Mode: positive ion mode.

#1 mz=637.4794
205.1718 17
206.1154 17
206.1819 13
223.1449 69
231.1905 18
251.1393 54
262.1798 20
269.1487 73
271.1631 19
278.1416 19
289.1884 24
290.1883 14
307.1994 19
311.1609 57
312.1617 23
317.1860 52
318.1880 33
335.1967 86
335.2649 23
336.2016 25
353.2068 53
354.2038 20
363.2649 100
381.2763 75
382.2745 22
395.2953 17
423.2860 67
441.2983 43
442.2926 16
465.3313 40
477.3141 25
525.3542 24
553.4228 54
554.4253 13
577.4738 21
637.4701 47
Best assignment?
Tentative composition C36H65N2O7+. This ion alone may not settle the call. Elutes at 9.8 min.
Fragment ions: 251.1393 = C13H19N2O3+; 262.1798 = C16H24NO2+; 269.1487 = C13H21N2O4+; 278.1416 = C18H18N2O+•; 290.1883 = C21H24N+; 307.1994 = C17H27N2O3+; 317.1860 = C18H25N2O3+; 335.1967 = C18H27N2O4+; 353.2068 = C18H29N2O5+; 354.2038 = C19H30O6+•; 363.2649 = C21H35N2O3+; 423.2860 = C23H39N2O5+; 442.2926 = C24H42O7+•; 465.3313 = C26H45N2O5+; 525.3542 = C28H49N2O7+; 637.4701 = precursor

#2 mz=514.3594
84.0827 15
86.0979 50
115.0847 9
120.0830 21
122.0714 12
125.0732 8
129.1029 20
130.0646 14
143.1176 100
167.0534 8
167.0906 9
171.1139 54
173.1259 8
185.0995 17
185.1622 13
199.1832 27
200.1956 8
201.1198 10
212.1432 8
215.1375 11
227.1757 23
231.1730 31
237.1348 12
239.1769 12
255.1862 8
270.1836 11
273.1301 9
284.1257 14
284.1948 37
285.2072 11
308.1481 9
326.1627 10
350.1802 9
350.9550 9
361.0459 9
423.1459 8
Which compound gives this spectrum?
Tentative composition C25H48N5O6+. Elutes at 4.2 min.
Fragment ions: 122.0714 = C6H8N3+; 130.0646 = C9H8N+; 143.1176 = C7H15N2O+; 167.0906 = C6H15O5+; 212.1432 = C15H18N+; 215.1375 = C10H19N2O3+; 227.1757 = C12H23N2O2+; 231.1730 = C16H23O+; 237.1348 = C11H17N4O2+; 270.1836 = C18H24NO+; 284.1257 = C14H20O6+•; 284.1948 = C14H26N3O3+

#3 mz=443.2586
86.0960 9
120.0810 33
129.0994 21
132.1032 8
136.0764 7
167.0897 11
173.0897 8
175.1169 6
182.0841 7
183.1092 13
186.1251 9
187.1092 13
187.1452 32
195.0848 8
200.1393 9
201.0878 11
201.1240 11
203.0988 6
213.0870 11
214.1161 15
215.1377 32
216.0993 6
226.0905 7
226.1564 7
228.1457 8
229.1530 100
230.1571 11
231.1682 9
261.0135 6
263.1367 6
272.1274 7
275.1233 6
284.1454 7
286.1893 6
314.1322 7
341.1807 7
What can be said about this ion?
Low-mass fragments fit 120.0810 C8H10N+, 86.0960 C5H12N+. Possible markers: 120.0810 (phenylalanine immonium). Elutes at 3.2 min.

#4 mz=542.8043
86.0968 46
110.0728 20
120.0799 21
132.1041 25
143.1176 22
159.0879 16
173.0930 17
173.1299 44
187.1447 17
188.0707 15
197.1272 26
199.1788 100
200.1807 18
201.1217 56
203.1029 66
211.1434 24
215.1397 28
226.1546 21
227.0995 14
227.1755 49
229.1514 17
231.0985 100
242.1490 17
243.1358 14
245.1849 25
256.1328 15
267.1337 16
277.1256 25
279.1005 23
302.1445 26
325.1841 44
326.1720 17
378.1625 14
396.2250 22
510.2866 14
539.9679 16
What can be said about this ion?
Low-mass fragments fit 143.1176 C7H15N2O+, 120.0799 C8H10N+, 86.0968 C5H12N+. Possible markers: 120.0799 (phenylalanine immonium), 86.0968 (leucine or isoleucine immonium). Elutes at 3.4 min.

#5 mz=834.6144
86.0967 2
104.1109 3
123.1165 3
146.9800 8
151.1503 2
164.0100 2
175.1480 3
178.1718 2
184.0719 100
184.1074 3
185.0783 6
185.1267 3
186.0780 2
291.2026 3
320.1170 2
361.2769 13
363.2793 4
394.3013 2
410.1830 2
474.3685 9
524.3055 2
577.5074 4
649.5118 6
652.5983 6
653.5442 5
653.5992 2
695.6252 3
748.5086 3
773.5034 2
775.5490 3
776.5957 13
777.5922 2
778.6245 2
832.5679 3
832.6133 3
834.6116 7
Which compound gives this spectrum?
Tentative composition C47H90KNO6P+. This ion alone may not settle the call. Elutes at 9.3 min.
Fragment ions: 361.2769 = C26H35N+•; 834.6116 = precursor

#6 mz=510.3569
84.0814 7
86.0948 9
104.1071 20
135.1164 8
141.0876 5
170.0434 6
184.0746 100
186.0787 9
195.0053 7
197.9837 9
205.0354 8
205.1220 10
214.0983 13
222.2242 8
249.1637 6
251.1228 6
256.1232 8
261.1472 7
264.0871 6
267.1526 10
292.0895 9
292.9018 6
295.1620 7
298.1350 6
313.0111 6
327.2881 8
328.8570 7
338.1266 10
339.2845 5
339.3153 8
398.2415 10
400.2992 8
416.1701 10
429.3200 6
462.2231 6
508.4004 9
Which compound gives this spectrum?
Low-mass fragments fit 135.1164 C10H15+, 104.1071 C5H14NO+. Possible markers: 104.1071 (choline). Elutes at 7.0 min.

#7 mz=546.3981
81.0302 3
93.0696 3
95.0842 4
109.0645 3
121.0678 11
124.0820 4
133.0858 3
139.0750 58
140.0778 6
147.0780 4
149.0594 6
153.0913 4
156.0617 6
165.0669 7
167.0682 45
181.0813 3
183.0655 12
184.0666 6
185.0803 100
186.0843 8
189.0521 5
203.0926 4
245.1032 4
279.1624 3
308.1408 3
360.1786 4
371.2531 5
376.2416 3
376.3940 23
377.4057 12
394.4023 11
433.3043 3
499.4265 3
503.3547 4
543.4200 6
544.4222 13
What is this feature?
Tentative composition C29H56NO8+. This ion alone may not settle the call. Elutes at 9.5 min.
Fragment ions: 139.0750 = C8H11O2+; 149.0594 = C9H9O2+; 183.0655 = C9H11O4+; 185.0803 = C9H13O4+; 376.3940 = C26H50N+; 394.4023 = C26H52NO+

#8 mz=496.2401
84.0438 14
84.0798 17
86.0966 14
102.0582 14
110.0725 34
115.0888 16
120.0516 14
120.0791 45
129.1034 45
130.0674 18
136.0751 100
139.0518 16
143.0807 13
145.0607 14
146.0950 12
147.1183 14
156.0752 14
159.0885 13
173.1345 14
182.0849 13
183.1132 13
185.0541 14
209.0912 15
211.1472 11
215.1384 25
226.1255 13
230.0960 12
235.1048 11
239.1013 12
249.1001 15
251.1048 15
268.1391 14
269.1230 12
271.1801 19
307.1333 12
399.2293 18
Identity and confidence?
Likely formula C22H33N5O8 ([M+H]+, ion C22H34N5O8+). Likely class: Polypeptides. A better scan would help confirm this. Elutes at 3.2 min.
Candidates for C22H33N5O8 [M+H]+, with the chance of each: CCC(C)C(NC(=O)C(Cc1ccc(O)cc1)NC(=O)C(CC(N)=O)NC(=O)C(N)CO)C(=O)O (in silico): 6%; CC(C)CC(NC(=O)C(Cc1ccc(O)cc1)NC(=O)C(CC(N)=O)NC(=O)C(N)CO)C(=O)O (in silico): 4%; not listed: 90%
Fragment ions: 84.0438 = C4H6NO+; 84.0798 = C5H10N+; 86.0966 = C5H12N+; 136.0751 = C8H10NO+; 143.0807 = C6H11N2O2+; 145.0607 = C5H9N2O3+; 146.0950 = C10H12N+; 183.1132 = C9H15N2O2+; 185.0541 = C5H7N5O3+•; 209.0912 = C10H13N2O3+; 211.1472 = C16H19+; 215.1384 = C10H19N2O3+; 230.0960 = C17H12N+; 239.1013 = C11H15N2O4+; 249.1001 = C14H11N5+•; 271.1801 = C17H23N2O+

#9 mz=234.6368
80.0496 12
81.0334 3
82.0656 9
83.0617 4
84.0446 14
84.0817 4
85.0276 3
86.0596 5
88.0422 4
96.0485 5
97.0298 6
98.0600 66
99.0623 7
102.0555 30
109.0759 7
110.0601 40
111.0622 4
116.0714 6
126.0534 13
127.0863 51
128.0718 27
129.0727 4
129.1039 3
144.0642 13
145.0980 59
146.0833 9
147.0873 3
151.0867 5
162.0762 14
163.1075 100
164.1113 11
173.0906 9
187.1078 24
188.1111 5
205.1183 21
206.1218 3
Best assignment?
Unassigned. Elutes at 0.2 min.

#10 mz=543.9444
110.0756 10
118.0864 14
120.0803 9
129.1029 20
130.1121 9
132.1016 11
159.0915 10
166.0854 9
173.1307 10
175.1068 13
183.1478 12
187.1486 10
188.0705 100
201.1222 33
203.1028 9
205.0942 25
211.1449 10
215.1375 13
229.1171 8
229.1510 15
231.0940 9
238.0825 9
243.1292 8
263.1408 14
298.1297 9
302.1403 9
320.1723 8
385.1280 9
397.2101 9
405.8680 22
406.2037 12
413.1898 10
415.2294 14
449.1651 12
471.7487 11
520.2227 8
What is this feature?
Low-mass fragments fit 159.0915 C10H11N2+, 132.1016 C6H14NO2+, 120.0803 C8H10N+, 118.0864 C5H12NO2+. Elutes at 3.3 min.

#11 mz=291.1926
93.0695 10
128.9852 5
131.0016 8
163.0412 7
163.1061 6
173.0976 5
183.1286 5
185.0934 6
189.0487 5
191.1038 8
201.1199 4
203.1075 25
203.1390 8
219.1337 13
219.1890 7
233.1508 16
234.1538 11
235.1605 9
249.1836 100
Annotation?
Low-mass fragments fit 93.0695 C7H9+. Elutes at 6.6 min.

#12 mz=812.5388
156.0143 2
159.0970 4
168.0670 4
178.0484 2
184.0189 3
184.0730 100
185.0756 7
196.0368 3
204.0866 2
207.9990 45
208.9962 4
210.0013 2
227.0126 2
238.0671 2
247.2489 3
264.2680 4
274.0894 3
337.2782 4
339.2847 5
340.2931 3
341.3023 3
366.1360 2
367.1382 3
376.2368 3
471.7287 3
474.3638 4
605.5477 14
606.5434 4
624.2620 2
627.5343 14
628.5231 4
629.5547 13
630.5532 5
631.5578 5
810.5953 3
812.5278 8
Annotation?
Probably PS 38:4, C44H78NO10P, as [M+H]+. A better scan would help confirm this. Elutes at 6.9 min.
Fragment ions: 207.9990 = C5H7NO6P+; 605.5477 = C39H73O4+; 606.5434 = C38H72NO4+; 627.5343 = C41H71O4+

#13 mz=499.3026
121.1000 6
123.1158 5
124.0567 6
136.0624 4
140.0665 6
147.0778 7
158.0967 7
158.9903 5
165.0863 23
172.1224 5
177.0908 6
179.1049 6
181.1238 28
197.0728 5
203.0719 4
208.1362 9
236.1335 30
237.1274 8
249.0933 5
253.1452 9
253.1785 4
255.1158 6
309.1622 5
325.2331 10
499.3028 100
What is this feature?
Low-mass fragments fit 158.0967 C11H12N+, 123.1158 C9H15+. Elutes at 8.6 min.

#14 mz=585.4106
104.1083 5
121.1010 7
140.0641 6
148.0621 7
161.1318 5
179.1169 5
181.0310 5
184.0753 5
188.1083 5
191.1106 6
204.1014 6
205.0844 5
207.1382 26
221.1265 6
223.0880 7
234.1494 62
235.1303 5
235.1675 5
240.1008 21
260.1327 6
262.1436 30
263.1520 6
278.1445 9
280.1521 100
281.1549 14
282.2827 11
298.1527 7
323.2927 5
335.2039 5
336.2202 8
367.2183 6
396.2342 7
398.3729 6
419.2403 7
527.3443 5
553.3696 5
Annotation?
Low-mass fragments fit 161.1318 C12H17+, 121.1010 C9H13+. Elutes at 8.7 min.

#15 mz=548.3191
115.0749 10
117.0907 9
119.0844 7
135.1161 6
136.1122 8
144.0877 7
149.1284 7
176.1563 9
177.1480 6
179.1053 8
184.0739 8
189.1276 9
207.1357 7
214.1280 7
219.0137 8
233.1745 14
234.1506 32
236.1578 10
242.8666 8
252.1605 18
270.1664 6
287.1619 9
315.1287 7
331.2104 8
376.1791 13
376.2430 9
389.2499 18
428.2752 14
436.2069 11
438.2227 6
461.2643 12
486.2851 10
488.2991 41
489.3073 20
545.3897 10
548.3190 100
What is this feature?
Tentative composition C28H47NNaO8+. Elutes at 7.9 min.
Fragment ions: 115.0749 = C6H11O2+; 117.0907 = C6H13O2+; 119.0844 = C9H11+; 135.1161 = C10H15+; 136.1122 = C9H14N+; 176.1563 = C13H20+•; 177.1480 = C9H21O3+; 179.1053 = C11H15O2+; 189.1276 = C13H17O+; 207.1357 = C11H20NaO2+; 219.0137 = C7H7O8+; 233.1745 = C12H25O4+; 270.1664 = C12H25NNaO4+; 287.1619 = C16H24NaO3+; 331.2104 = C17H31O6+; 376.2430 = C20H35NNaO4+; 389.2499 = C18H38NaO7+; 428.2752 = C24H39NNaO4+; 436.2069 = C21H33NaO8+•; 489.3073 = C28H43NO6+•; 548.3190 = precursor

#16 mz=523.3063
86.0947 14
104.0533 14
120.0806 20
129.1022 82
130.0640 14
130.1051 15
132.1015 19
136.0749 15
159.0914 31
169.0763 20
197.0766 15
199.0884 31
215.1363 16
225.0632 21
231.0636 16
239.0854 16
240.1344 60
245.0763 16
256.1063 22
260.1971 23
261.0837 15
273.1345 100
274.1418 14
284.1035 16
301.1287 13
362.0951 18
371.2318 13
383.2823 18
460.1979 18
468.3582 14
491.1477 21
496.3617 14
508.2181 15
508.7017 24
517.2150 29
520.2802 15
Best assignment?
Low-mass fragments fit 159.0914 C10H11N2+, 132.1015 C6H14NO2+, 130.0640 C9H8N+, 129.1022 C6H13N2O+, 120.0806 C8H10N+. Possible markers: 159.0914 (tryptophan immonium), 120.0806 (phenylalanine immonium). Elutes at 3.6 min.

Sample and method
Source: Homo sapiens
MS platform: maXis
Clinical group: cystic fibrosis
Material: sputum
Extract: ethyl acetate and methanol
Method: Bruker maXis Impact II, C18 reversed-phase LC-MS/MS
Title: Longitudinal CF Sputum Samples
Keywords: Cystic Fibrosis
MassIVE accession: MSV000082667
